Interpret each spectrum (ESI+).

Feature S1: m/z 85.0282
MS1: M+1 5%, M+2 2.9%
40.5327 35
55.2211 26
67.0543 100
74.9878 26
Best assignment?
The ion is C4H5O2+. Possibly formed in the source. Much of the strong signal is not assigned to this ion. RT = 6.1 min Energy setting: 20.

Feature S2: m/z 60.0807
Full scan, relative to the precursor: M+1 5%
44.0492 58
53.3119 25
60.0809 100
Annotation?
The ion is C3H10N+. A better scan would help confirm this. RT = 6.2 min Energy setting: 20.
Possible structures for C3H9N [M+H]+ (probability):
Trimethylamine, CN(C)C 14%
Isopropylamine, CC(C)N 13%
Ethylmethylamine, CCNC 7%
Propylamine, CCCN 4%
something else 62%

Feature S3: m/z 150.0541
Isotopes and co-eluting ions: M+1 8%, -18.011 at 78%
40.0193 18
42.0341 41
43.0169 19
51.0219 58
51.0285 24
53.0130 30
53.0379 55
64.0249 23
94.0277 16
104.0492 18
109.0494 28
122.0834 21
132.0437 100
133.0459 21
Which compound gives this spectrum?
Losses from the precursor: H2O to 132.0437, CH2O2 to 104.0492. Tentative composition C8H8NO2+. RT = 6.0 min Energy setting: 20.

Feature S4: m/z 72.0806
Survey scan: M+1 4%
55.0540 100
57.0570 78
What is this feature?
Losses from the precursor: NH3 to 55.0540. The ion is C4H10N+. Possibly formed in the source. RT = 5.9 min Energy setting: 20.

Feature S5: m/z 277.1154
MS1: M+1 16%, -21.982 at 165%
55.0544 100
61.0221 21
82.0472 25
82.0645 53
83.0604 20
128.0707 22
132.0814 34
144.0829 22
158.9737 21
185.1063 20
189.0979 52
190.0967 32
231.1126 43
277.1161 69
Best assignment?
By mass alone: 128.0707 C6H10NO2+, 83.0604 C4H7N2+, 82.0645 C5H8N+, 55.0544 C4H7+. No confident formula. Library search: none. RT = 6.0 min Energy setting: 20.

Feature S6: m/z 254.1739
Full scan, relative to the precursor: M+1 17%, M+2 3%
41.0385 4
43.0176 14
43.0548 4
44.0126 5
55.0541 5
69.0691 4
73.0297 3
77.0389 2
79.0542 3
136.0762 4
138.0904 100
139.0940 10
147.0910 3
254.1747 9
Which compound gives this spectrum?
Tentative composition C14H24NO3+. RT = 6.2 min Energy setting: 20.

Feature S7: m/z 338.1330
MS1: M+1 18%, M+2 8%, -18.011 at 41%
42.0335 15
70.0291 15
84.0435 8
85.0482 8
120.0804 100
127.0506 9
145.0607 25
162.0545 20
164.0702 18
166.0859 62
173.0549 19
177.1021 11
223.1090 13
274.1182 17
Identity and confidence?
Losses from the precursor: CH2O2 + H2O to 274.1182. Tentative composition C15H20N3O6+. A better scan would help confirm this. RT = 6.2 min Energy setting: 20.
Possible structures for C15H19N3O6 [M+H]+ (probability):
Asp-Gly-Phe, NC(CC(=O)O)C(=O)NCC(=O)NC(Cc1ccccc1)C(=O)O 13%
Gly-Asp-Phe, NCC(=O)NC(CC(=O)O)C(=O)NC(Cc1ccccc1)C(=O)O 6%
something else 81%

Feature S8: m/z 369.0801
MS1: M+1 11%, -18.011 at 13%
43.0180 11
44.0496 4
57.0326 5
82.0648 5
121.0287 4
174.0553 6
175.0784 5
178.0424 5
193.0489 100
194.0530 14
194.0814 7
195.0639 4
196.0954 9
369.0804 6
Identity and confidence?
Losses from the precursor: C6H8O6 to 193.0489. Tentative composition C16H17O10+. RT = 6.1 min Energy setting: 20.
Possible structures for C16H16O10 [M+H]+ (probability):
Cc1cc(=O)oc2c(OC3OC(C(=O)O)C(O)C(O)C3O)c(O)ccc12 14%
O=C(O)C1OC(Oc2ccc3cc(CO)oc(=O)c3c2)C(O)C(O)C1O 4%
something else 82%

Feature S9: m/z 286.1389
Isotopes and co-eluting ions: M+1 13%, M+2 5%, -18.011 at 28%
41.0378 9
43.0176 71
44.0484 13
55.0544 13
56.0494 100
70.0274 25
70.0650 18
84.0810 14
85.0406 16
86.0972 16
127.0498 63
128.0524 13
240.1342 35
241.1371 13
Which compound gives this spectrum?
Losses from the precursor: CH2O2 to 240.1342. Tentative composition C12H20N3O5+. A better scan would help confirm this. RT = 5.9 min Energy setting: 20.

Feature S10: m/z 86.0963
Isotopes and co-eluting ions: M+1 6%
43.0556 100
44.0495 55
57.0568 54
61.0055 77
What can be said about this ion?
Losses from the precursor: C3H6 to 44.0495. Tentative composition C5H12N+. Possibly formed in the source. RT = 5.9 min Energy setting: 20.

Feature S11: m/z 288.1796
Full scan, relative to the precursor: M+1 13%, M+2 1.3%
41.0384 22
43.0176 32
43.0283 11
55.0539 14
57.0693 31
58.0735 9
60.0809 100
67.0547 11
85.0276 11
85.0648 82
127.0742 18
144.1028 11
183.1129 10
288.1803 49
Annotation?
Assigned ions: 127.0742 C7H11O2+, 85.0648 C5H9O+, 60.0809 C3H10N+, 57.0693 C4H9+, 43.0176 C2H3O+, 41.0384 C3H5+. Tentative composition C14H26NO5+. RT = 6.0 min Energy setting: 20.

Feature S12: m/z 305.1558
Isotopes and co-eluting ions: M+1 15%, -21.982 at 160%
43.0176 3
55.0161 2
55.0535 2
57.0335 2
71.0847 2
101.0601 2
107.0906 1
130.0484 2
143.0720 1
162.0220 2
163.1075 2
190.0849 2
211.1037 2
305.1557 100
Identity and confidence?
The ion is C12H26NaO7+. This ion alone may not settle the call. RT = 6.1 min Energy setting: 20.

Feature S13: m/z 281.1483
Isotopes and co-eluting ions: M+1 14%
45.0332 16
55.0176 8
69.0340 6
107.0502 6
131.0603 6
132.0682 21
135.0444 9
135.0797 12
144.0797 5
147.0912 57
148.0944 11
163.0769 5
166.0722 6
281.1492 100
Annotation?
By mass alone: 147.0912 C9H11N2+, 144.0797 C10H10N+, 135.0797 C9H11O+, 131.0603 C8H7N2+, 55.0176 C3H3O+, 45.0332 C2H5O+. Candidate ion formulas, none certain: C14H21N2O4+ 0.42. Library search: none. RT = 5.9 min Energy setting: 20.

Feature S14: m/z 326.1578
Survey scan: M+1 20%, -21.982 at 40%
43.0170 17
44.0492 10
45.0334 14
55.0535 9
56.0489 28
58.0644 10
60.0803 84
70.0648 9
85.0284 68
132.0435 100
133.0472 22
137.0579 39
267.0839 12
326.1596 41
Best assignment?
Losses from the precursor: C3H9N to 267.0839. By mass alone: 85.0284 C4H5O2+, 70.0648 C4H8N+, 60.0803 C3H10N+, 58.0644 C3H8N+, 56.0489 C3H6N+, 55.0535 C4H7+, 45.0334 C2H5O+, 44.0492 C2H6N+. Often a marker: 85.0284 (the acylcarnitine marker); isomers are possible. No confident formula. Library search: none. RT = 5.9 min Energy setting: 20.

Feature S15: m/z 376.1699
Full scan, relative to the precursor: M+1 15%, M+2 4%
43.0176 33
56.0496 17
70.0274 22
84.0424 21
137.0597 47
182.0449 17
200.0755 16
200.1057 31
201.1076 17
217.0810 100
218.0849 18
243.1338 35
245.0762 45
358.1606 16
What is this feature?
Losses from the precursor: H2O to 358.1606. Tentative composition C15H26N3O8+. RT = 6.0 min Energy setting: 20.
Possible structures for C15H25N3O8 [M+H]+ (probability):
Glu-Asp-Leu, CC(C)CC(NC(=O)C(CC(=O)O)NC(=O)C(N)CCC(=O)O)C(=O)O 10%
Asp-Glu-Leu, CC(C)CC(NC(=O)C(CCC(=O)O)NC(=O)C(N)CC(=O)O)C(=O)O 6%
Glu-Asp-Ile, CCC(C)C(NC(=O)C(CC(=O)O)NC(=O)C(N)CCC(=O)O)C(=O)O 4%
Asp-Glu-Ile, CCC(C)C(NC(=O)C(CCC(=O)O)NC(=O)C(N)CC(=O)O)C(=O)O 3%
something else 77%

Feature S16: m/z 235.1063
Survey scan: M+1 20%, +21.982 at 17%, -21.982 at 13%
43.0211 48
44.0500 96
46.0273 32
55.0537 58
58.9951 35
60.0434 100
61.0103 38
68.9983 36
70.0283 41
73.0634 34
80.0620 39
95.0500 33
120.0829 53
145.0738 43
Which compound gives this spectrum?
Fragment formulas: 70.0283 C3H4NO+, 60.0434 C2H6NO+, 55.0537 C4H7+, 44.0500 C2H6N+. Tentative composition C12H15N2O3+. Possibly formed in the source. RT = 6.2 min Energy setting: 20.

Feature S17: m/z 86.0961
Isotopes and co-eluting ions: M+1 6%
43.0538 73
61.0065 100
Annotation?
The ion is C5H12N+. Possibly formed in the source. Much of the strong signal is not assigned to this ion. RT = 5.9 min Energy setting: 20.

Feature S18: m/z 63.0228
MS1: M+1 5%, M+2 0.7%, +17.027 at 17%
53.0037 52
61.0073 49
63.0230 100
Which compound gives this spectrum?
The ion is C5H3+. Possibly formed in the source. RT = 5.9 min Energy setting: 20.

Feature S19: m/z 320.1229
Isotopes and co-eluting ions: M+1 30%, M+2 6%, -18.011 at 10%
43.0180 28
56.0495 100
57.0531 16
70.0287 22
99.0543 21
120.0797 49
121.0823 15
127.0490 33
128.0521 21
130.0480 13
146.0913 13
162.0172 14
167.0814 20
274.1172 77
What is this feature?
Losses from the precursor: CH2O2 to 274.1172. Peaks explained: 274.1172 C14H16N3O3+, 127.0490 C5H7N2O2+, 120.0797 C8H10N+, 56.0495 C3H6N+. Tentative composition C15H18N3O5+. RT = 6.2 min Energy setting: 20.
Possible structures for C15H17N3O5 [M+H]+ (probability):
NC1CC(=O)N(CC(=O)NC(Cc2ccccc2)C(=O)O)C1=O (in silico) 10%
something else 90%

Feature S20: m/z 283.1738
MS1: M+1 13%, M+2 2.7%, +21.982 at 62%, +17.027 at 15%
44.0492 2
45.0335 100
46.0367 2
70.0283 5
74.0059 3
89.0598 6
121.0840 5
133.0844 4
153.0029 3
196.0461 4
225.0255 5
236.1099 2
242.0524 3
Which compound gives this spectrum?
Tentatively Hexaethylene glycol, OCCOCCOCCOCCOCCOCCO (C12H26O7, [M+H]+). Likely class: Organooxygen compounds. A better scan would help confirm this. RT = 6.1 min Energy setting: 20.
Possible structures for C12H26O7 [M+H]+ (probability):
Hexaethylene glycol, OCCOCCOCCOCCOCCOCCO 68%
something else 32%

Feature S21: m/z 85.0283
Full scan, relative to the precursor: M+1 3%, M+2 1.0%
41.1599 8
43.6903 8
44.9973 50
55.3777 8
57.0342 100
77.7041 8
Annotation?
Losses from the precursor: CO to 57.0342. The ion is C4H5O2+. A better scan would help confirm this. RT = 6.1 min Energy setting: 20.
Possible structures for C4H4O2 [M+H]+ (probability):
2(5H)-Furanone, O=C1C=CCO1 8%
3-methylcyclopropane-1,2-dione, CC1C(=O)C1=O 4%
something else 88%

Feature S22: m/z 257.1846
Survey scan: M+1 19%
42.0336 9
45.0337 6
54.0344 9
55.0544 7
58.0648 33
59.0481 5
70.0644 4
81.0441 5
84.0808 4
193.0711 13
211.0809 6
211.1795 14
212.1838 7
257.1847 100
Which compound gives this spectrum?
Losses from the precursor: CH2O2 to 211.1795. Tentative composition C13H25N2O3+. RT = 6.0 min Energy setting: 20.

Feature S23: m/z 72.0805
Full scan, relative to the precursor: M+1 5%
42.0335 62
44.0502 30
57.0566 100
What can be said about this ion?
Losses from the precursor: C2H4 to 44.0502. Main product ions: 44.0502 C2H6N+, 42.0335 C2H4N+. C4H10N+; most likely C4H9N as [M+H]+. No structure assigned. RT = 5.8 min Energy setting: 20.
Possible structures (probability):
Dimethylethanolamine, CN(C)CCO as [M+H-H2O]+ 18%
1,2-dimethylaziridine, CC1CN1C as [M+H]+ 4%
something else 78%

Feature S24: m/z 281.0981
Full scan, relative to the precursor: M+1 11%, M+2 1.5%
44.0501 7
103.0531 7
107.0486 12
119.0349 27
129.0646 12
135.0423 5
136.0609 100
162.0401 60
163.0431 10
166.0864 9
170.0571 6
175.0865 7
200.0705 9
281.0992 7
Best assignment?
C10H13N6O4+; most likely C10H12N6O4 as [M+H]+. No structure assigned. RT = 6.0 min Energy setting: 20.
Possible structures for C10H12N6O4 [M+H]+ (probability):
3-hydroxy-2-(7H-purin-6-ylcarbamoylamino)butanoic acid, CC(O)C(NC(=O)Nc1ncnc2nc[nH]c12)C(=O)O 18%
5-(6-aminopurin-9-yl)-3,4-dihydroxyoxolane-2-carboxamide, NC(=O)C1OC(n2cnc3c(N)ncnc32)C(O)C1O 5%
something else 77%

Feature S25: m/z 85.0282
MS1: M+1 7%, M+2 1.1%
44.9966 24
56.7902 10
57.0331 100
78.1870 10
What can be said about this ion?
Losses from the precursor: CO to 57.0331. The ion is C4H5O2+. A better scan would help confirm this. RT = 6.2 min Energy setting: 20.
Possible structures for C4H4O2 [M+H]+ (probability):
2(5H)-Furanone, O=C1C=CCO1 8%
3-methylcyclopropane-1,2-dione, CC1C(=O)C1=O 4%
something else 88%

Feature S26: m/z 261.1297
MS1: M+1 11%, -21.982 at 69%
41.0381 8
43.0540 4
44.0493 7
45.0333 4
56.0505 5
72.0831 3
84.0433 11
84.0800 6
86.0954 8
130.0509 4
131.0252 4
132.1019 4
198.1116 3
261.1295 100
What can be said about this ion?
By mass alone: 84.0800 C5H10N+, 45.0333 C2H5O+, 44.0493 C2H6N+, 43.0540 C3H7+, 41.0381 C3H5+. Often a marker: 84.0800 (lysine or pipecolate immonium); isomers are possible. No confident formula. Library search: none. RT = 5.8 min Energy setting: 20.

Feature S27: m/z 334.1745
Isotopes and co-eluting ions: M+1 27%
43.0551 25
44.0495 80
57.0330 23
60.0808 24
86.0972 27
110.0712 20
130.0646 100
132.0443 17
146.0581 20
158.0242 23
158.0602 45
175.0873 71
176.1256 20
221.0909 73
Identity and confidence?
Tentative composition C17H24N3O4+. RT = 5.8 min Energy setting: 20.
Possible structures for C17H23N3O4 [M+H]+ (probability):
CC(C)CC(NC(=O)C(N)CC1C(=O)Nc2ccccc21)C(=O)O 19%
CC1NC(CNC(=O)Cc2c[nH]c3ccccc23)C(O)C(O)C1O 3%
something else 78%

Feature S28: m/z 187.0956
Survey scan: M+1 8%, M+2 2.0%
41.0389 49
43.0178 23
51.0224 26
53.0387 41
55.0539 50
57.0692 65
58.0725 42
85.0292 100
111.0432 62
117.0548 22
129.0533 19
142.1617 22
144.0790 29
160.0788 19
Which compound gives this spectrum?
Losses from the precursor: C5H8O4 to 55.0539, C6H10O4 to 41.0389. The ion is C9H15O4+. A better scan would help confirm this. RT = 6.2 min Energy setting: 20.

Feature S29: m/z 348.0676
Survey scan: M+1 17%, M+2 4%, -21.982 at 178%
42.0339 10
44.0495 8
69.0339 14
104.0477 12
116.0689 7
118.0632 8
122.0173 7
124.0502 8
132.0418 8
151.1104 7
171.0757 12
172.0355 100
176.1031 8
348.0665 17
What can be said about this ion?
Losses from the precursor: C6H8O6 to 172.0355. By mass alone: 171.0757 C7H11N2O3+, 124.0502 C5H6N3O+, 44.0495 C2H6N+, 42.0339 C2H4N+. No confident formula. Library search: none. RT = 6.0 min Energy setting: 20.

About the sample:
Organism: Homo sapiens
Acquired on: Bruker TIMS tof MS
Preparation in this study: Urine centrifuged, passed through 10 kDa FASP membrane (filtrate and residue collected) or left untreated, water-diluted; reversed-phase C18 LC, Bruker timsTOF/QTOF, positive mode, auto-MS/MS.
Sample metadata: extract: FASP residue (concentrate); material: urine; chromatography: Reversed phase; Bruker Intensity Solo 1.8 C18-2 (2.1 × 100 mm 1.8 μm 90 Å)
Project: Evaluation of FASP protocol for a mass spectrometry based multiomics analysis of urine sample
